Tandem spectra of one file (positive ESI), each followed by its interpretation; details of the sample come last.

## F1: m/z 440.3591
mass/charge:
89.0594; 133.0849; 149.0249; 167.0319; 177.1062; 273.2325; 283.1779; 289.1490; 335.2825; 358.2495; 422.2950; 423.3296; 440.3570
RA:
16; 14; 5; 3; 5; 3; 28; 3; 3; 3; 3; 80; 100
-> Ion formula C22H50NO7+; adduct and structure open. A better scan would help confirm this. It comes off at 1.2 min.

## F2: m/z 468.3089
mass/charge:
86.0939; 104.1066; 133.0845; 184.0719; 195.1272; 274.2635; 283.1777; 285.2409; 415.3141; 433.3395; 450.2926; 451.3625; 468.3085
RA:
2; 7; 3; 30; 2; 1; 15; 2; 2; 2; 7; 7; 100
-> Ion formula C22H47NO7P+; adduct and structure open. A better scan would help confirm this. It comes off at 1.2 min.

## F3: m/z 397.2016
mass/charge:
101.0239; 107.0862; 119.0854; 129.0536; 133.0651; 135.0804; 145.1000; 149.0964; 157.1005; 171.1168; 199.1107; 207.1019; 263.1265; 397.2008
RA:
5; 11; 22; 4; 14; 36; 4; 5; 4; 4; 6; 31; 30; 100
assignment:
C4H5O3+; C8H11+; C9H11+; -; C9H9O+; C9H11O+; -; C10H13O+; C12H13+; C13H15+; -; C12H15O3+ loss of C12H14O2; -; precursor
-> Ion formula probably C24H29O5+. It comes off at 1.2 min.
Ranked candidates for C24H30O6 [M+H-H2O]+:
  Dimethyldibenzylidene sorbitol, Cc1ccc(C2OC3COC(c4ccc(C)c(C)c4)OC3C(C(O)CO)O2)cc1C, p=0.10
  Cc1cc(C)cc(C2OC3COC(c4cc(C)cc(C)c4)OC3C(C(O)CO)O2)c1, p=0.03
  not listed, p=0.87

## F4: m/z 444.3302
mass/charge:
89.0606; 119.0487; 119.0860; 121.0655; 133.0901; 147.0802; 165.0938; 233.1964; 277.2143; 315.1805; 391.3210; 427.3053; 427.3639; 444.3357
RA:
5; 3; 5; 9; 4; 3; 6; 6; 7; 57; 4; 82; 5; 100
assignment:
-; -; C9H11+; C8H9O+; -; -; -; -; -; C16H27O6+ from *c1ccc(OCCOCCOCCOCCOCCO)cc1; -; C24H43O6+ loss of NH3; -; precursor
-> Likely CC(C)(C)CC(C)(C)c1ccc(OCCOCCOCCOCCOCCO)cc1 (C24H42O6, [M+NH4]+). Likely class: Benzene and substituted derivatives. It comes off at 1.2 min.
Ranked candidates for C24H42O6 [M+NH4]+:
  CC(C)(C)CC(C)(C)c1ccc(OCCOCCOCCOCCOCCO)cc1, p=0.73
  CCCCCC(C)(C)c1ccc(OCCOCCOCCOCCOCCO)cc1, p=0.05
  not listed, p=0.22

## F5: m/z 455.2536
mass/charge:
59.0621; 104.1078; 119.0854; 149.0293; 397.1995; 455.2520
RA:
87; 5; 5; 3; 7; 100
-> Ion formula probably C26H35N2O5+. Another ion of the same compound would help confirm this. It comes off at 1.2 min.

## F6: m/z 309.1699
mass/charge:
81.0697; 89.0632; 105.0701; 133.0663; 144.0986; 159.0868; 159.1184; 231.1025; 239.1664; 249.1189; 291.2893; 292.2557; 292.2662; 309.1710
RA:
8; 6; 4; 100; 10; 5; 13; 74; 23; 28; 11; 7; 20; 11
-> Ion formula probably C17H25O5+. A better scan would help confirm this. It comes off at 1.3 min.

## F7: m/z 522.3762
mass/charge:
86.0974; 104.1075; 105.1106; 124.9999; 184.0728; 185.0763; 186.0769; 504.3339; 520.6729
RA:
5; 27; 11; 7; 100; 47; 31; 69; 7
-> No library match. No confident formula. Fragments with one fitting formula: 104.1075 C5H14NO+, 86.0974 C5H12N+. It comes off at 1.4 min.

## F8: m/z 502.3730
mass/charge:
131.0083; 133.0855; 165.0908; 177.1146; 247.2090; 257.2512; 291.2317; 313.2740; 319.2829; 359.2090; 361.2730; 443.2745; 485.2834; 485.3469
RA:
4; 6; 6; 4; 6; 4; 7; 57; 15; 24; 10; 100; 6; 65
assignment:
-; -; C10H13O2+; -; -; -; -; C19H37O3+ loss of C8H15NO4; -; C18H31O7+ loss of C9H21N; -; -; -; C27H49O7+ loss of NH3
-> Ion formula probably C27H52NO7+. It comes off at 1.5 min.
Ranked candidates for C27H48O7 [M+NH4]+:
  CCCCCCCCCc1ccc(OCCOCCOCCOCCOCCOCCO)cc1, p=0.38
  not listed, p=0.62

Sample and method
Species: Rattus norvegicus
Sample metadata: genotype: high capacity runner; material: plasma; time: 52 weeks of diet; method: reversed phase LC-QTOF; treatment: ad libitum feeding; feeding state: Fast
Title: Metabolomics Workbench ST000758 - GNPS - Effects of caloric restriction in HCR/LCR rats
